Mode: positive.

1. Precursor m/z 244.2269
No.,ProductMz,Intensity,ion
1,81.0698,11,C6H9+
2,83.0856,8,C6H11+
3,85.1012,18,C6H13+
4,95.0854,29,C7H11+
5,109.1011,20,C8H13+
6,123.1168,6,C9H15+
7,183.1743,12,C12H23O+
8,202.0857,5,
9,226.2161,24,C14H28NO+
10,227.2002,100,C14H27O2+
11,244.2266,91,precursor
Result: [M+H]+ of C14H29NO2; a weak lead is N-lauroylethanolamine, CCCCCCCCCCCC(=O)NCCO or something close to it. Likely class: Organonitrogen compounds. Eluted at 9.8 min.
Possible structures for C14H29NO2 [M+H]+ (probability): N-lauroylethanolamine, CCCCCCCCCCCC(=O)NCCO 0.52 | N-(3-hydroxypropyl)undecanamide, CCCCCCCCCCC(=O)NCCCO 0.11 | 2-aminoethyl dodecanoate, CCCCCCCCCCCC(=O)OCCN 0.05 | not listed 0.32

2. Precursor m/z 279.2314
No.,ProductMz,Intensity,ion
1,81.0698,32,C6H9+
2,93.0697,27,C7H9+
3,95.0854,46,C7H11+
4,105.0698,26,C8H9+
5,107.0854,29,C8H11+
6,109.0647,17,C7H9O+
7,109.1010,78,C8H13+
8,111.0804,16,C7H11O+
9,119.0854,32,C9H11+
10,121.1009,30,C9H13+
11,123.1166,40,C9H15+
12,125.0957,17,C8H13O+
13,133.1009,25,C10H13+
14,135.1166,22,C10H15+
15,139.1115,21,C9H15O+
16,145.1010,25,C11H13+
17,147.1163,26,C11H15+
18,149.0233,42,
19,149.0959,19,C10H13O+
20,149.1322,23,C11H17+
21,151.1118,21,C10H15O+
22,159.1172,29,
23,161.1323,27,C12H17+
24,163.0753,18,
25,163.1481,16,C12H19+
26,173.1321,23,
27,175.1482,17,C13H19+
28,219.0572,25,
29,219.1381,100,
30,231.2107,31,C17H27+
31,243.2111,19,C18H27+
32,249.2212,48,C17H29O+
33,261.1475,21,
34,261.1845,29,
35,261.2205,27,C18H29O+
36,279.2276,39,
Result: Composition C18H31O2+; not identified further. Eluted at 9.8 min.

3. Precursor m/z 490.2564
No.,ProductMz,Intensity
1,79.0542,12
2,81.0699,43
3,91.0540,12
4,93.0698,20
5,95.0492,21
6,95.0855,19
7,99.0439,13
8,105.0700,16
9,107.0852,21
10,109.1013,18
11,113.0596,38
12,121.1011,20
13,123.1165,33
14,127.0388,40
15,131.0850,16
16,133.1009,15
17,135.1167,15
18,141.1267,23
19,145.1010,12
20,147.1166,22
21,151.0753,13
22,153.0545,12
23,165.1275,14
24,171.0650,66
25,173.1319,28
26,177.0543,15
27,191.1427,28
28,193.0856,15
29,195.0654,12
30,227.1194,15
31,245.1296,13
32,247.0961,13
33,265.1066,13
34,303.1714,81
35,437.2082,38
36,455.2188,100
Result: Tentative formulas, best first: C23H41NO8P+ 0.33. Mass differences fit H2O + NH3 to 455.2188. Small ions: 173.1319 C13H17+, 165.1275 C11H17O+, 153.0545 C8H9O3+, 147.1166 C11H15+, 145.1010 C11H13+, 135.1167 C10H15+, 133.1009 C10H13+, 131.0850 C10H11+, 127.0388 C6H7O3+, 123.1165 C9H15+, 121.1011 C9H13+, 113.0596 C6H9O2+, 109.1013 C8H13+, 107.0852 C8H11+, 105.0700 C8H9+, 99.0439 C5H7O2+, 95.0855 C7H11+, 95.0492 C6H7O+, 93.0698 C7H9+, 91.0540 C7H7+, 81.0699 C6H9+, 79.0542 C6H7+. Eluted at 9.8 min.

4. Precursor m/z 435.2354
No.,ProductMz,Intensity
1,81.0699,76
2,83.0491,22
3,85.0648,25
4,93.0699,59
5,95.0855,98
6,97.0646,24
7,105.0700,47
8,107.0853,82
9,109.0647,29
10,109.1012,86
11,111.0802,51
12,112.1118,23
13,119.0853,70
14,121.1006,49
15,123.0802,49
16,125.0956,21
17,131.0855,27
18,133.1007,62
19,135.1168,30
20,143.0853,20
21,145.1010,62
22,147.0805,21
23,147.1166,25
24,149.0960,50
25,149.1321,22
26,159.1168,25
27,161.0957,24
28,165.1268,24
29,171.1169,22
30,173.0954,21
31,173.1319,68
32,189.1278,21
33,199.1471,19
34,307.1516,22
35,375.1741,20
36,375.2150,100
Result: Mass differences fit C2H4O2 to 375.2150. Small ions: 173.1319 C13H17+, 171.1169 C13H15+, 159.1168 C12H15+, 149.1321 C11H17+, 149.0960 C10H13O+, 147.1166 C11H15+, 145.1010 C11H13+, 143.0853 C11H11+, 135.1168 C10H15+, 133.1007 C10H13+, 131.0855 C10H11+, 123.0802 C8H11O+, 121.1006 C9H13+, 119.0853 C9H11+, 112.1118 C7H14N+, 111.0802 C7H11O+, 109.1012 C8H13+, 109.0647 C7H9O+, 107.0853 C8H11+, 105.0700 C8H9+, 97.0646 C6H9O+, 95.0855 C7H11+, 93.0699 C7H9+, 85.0648 C5H9O+, 83.0491 C5H7O+, 81.0699 C6H9+. Eluted at 9.9 min.

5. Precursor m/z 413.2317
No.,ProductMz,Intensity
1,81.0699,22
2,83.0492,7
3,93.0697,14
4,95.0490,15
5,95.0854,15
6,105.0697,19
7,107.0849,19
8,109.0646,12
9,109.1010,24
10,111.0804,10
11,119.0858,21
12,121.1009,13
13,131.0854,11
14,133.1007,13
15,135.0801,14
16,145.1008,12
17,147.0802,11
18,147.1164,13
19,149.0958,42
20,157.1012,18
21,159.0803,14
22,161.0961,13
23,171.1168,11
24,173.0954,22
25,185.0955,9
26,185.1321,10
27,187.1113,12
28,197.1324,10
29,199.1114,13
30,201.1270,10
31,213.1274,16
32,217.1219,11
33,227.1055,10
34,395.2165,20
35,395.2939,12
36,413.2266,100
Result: Tentative formulas, best first: C25H33O5+ 0.81. Assuming C25H33O5+: fragment formulas: 227.1055 C15H15O2+, 217.1219 C14H17O2+, 213.1274 C15H17O+, 201.1270 C14H17O+, 199.1114 C14H15O+, 197.1324 C15H17+, 187.1113 C13H15O+, 185.1321 C14H17+, 185.0955 C13H13O+, 173.0954 C12H13O+, 171.1168 C13H15+, 161.0961 C11H13O+, 159.0803 C11H11O+, 157.1012 C12H13+, 149.0958 C10H13O+, 147.1164 C11H15+, 147.0802 C10H11O+, 145.1008 C11H13+, 135.0801 C9H11O+, 133.1007 C10H13+, 131.0854 C10H11+, 121.1009 C9H13+, 119.0858 C9H11+, 111.0804 C7H11O+, 109.1010 C8H13+, 109.0646 C7H9O+, 107.0849 C8H11+, 105.0697 C8H9+, 95.0854 C7H11+, 95.0490 C6H7O+, 93.0697 C7H9+, 83.0492 C5H7O+, 81.0699 C6H9+. Eluted at 9.9 min.

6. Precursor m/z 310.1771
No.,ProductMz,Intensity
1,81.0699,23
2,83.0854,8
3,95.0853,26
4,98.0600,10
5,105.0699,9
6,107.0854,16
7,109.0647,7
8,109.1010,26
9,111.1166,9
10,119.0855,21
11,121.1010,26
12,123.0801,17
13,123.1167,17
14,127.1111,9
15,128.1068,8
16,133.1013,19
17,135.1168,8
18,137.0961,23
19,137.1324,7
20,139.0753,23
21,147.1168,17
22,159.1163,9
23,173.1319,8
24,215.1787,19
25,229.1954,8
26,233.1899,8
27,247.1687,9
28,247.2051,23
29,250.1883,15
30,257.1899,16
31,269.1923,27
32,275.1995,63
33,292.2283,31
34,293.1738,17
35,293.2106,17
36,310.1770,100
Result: Small ions: 173.1319 C13H17+, 159.1163 C12H15+, 147.1168 C11H15+, 137.1324 C10H17+, 137.0961 C9H13O+, 135.1168 C10H15+, 133.1013 C10H13+, 128.1068 C7H14NO+, 123.1167 C9H15+, 123.0801 C8H11O+, 121.1010 C9H13+, 119.0855 C9H11+, 111.1166 C8H15+, 109.1010 C8H13+, 109.0647 C7H9O+, 107.0854 C8H11+, 105.0699 C8H9+, 98.0600 C5H8NO+, 95.0853 C7H11+, 83.0854 C6H11+, 81.0699 C6H9+. Eluted at 9.9 min.

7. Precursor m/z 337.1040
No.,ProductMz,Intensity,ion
1,81.0699,16,C6H9+
2,85.0646,8,C5H9O+
3,93.0695,17,C7H9+
4,95.0488,7,C6H7O+
5,95.0853,19,C7H11+
6,105.0696,9,C8H9+
7,107.0853,25,C8H11+
8,109.0646,9,C7H9O+
9,109.1011,14,C8H13+
10,119.0853,18,C9H11+
11,121.1007,21,C9H13+
12,123.0802,13,C8H11O+
13,123.1166,10,
14,131.0854,8,C10H11+
15,133.1011,11,C10H13+
16,135.0799,14,C9H11O+
17,135.1167,19,C10H15+
18,137.0957,11,C9H13O+
19,145.1010,10,C11H13+
20,147.1163,12,C11H15+
21,149.0958,10,C10H13O+
22,153.0906,7,C9H13O2+
23,159.1165,14,C12H15+
24,161.0960,8,C11H13O+
25,161.1322,9,
26,163.1113,8,C11H15O+
27,171.1166,10,C13H15+
28,173.1319,8,
29,185.1323,7,C14H17+
30,187.1473,7,
31,249.1843,9,
32,269.1860,8,
33,301.2150,16,
34,302.2185,9,
35,319.2261,25,
36,337.1043,100,precursor
Result: Ion formula probably C18H18NaO5+. Eluted at 9.9 min.

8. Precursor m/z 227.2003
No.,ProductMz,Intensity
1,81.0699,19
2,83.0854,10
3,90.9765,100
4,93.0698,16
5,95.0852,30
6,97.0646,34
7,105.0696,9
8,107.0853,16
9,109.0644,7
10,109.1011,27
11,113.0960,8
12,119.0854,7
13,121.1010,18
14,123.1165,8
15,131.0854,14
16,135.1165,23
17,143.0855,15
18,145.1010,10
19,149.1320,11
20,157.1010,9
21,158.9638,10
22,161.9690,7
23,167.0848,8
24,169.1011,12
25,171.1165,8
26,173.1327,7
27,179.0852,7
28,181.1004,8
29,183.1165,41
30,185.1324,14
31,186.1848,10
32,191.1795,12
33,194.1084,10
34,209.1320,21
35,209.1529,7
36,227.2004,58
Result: Ion formula probably C14H27O2+. Eluted at 9.9 min.

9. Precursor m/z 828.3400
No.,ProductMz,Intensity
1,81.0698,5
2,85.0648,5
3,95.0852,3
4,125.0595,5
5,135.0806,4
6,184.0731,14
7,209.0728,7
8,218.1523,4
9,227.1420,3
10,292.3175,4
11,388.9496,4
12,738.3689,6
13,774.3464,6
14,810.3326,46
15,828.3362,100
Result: Small ions: 135.0806 C9H11O+, 125.0595 C7H9O2+, 95.0852 C7H11+, 85.0648 C5H9O+, 81.0698 C6H9+. Eluted at 10.0 min.

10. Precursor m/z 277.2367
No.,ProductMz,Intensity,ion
1,81.0700,13,C6H9+
2,85.0647,7,C5H9O+
3,85.1011,19,C6H13+
4,89.0596,100,
5,93.0698,11,C7H9+
6,95.0853,10,C7H11+
7,105.0698,8,C8H9+
8,107.0854,15,C8H11+
9,109.0645,7,C7H9O+
10,109.1010,13,C8H13+
11,111.0803,6,C7H11O+
12,119.0855,15,C9H11+
13,121.1008,10,C9H13+
14,133.0858,18,
15,133.1010,14,C10H13+
16,137.0595,36,
17,145.1014,9,
18,147.0437,46,
19,147.1167,10,C11H15+
20,149.0959,6,
21,151.0963,29,C6H15O4+
22,157.1011,7,
23,159.1168,10,
24,161.0957,9,
25,161.1321,7,C12H17+
26,165.0544,64,
27,173.1321,7,
28,175.1115,7,
29,177.1273,6,
30,199.1472,6,
31,203.1061,16,
32,217.1590,6,
33,221.1168,34,
34,231.1743,9,
35,259.1683,16,
36,259.2048,7,
Result: [M+H]+ of C15H32O4; a weak lead is 2-[2-(2-nonoxyethoxy)ethoxy]ethanol, CCCCCCCCCOCCOCCOCCO or something close to it. Eluted at 10.0 min.
Possible structures for C15H32O4 [M+H]+ (probability): 2-[2-(2-nonoxyethoxy)ethoxy]ethanol, CCCCCCCCCOCCOCCOCCO 0.33 | not listed 0.67

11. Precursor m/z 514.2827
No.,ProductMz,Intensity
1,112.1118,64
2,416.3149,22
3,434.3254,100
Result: Tentative formulas, best first: C26H44NO7S+ 0.83. Top candidate: [M+H]+ of C26H43NO7S. Assuming C26H44NO7S+: fragment formulas: 434.3254 C26H44NO4+, 416.3149 C26H42NO3+, 112.1118 C7H14N+. Mass differences fit SO3 to 434.3254. Eluted at 10.0 min.

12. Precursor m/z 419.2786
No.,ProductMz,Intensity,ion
1,81.0698,19,C6H9+
2,83.0491,11,C5H7O+
3,83.0854,5,C6H11+
4,85.0646,15,C5H9O+
5,93.0696,22,C7H9+
6,95.0490,13,C6H7O+
7,95.0852,18,C7H11+
8,105.0699,19,C8H9+
9,107.0851,24,C8H11+
10,109.0645,6,C7H9O+
11,109.1011,19,C8H13+
12,119.0853,13,C9H11+
13,121.0644,5,C8H9O+
14,121.1009,17,C9H13+
15,123.0804,12,C8H11O+
16,125.0957,10,C8H13O+
17,131.0854,12,C10H11+
18,133.1010,14,C10H13+
19,135.0800,18,C9H11O+
20,135.1164,13,C10H15+
21,145.1005,6,C11H13+
22,147.1167,11,C11H15+
23,149.0959,31,C10H13O+
24,151.1116,6,C10H15O+
25,159.1167,6,C12H15+
26,161.0959,6,C11H13O+
27,161.1324,5,C12H17+
28,175.1114,5,C12H15O+
29,177.0905,16,C11H13O2+
30,181.1222,20,C11H17O2+
31,194.1172,26,
32,209.1160,29,C12H17O3+
33,330.2411,11,
34,387.2131,62,
35,401.2295,16,
36,419.2774,100,precursor
Result: Ion formula probably C25H39O5+. Eluted at 10.0 min.

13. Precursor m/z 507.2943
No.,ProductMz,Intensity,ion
1,79.0542,4,C6H7+
2,81.0699,9,C6H9+
3,93.0699,12,C7H9+
4,95.0853,10,C7H11+
5,107.0852,13,C8H11+
6,109.0647,5,C7H9O+
7,109.1008,4,C8H13+
8,121.1010,5,C9H13+
9,123.1164,5,C9H15+
10,125.0957,12,C8H13O+
11,133.1012,10,C10H13+
12,135.0800,5,C9H11O+
13,137.0960,26,C9H13O+
14,145.1012,5,C11H13+
15,147.1168,9,C11H15+
16,211.0760,4,
17,211.0961,100,C11H15O4+
18,363.1796,17,C20H27O6+
19,381.1904,71,C20H29O7+
Result: Ion formula probably C28H43O8+. Eluted at 10.0 min.

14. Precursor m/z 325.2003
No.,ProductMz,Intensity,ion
1,111.0437,6,C6H7O2+
2,153.0541,9,C8H9O3+
3,181.0489,6,C9H9O4+
4,191.1060,6,C12H15O2+
5,209.1166,100,C12H17O3+
6,237.1113,82,C13H17O4+
7,269.1372,17,C14H21O5+
8,293.1733,7,C17H25O4+
Result: Ion C18H29O5+, likely [M+H]+ of C18H28O5; structure open. Eluted at 10.1 min.

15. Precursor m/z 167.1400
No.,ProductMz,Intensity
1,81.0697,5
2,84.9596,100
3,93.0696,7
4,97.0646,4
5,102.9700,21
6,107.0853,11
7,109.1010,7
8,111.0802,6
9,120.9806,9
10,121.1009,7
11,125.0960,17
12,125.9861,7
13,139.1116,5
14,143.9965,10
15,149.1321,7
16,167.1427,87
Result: Ion formula probably C11H19O+. Much of the strong signal is not assigned to this ion. Eluted at 10.1 min.
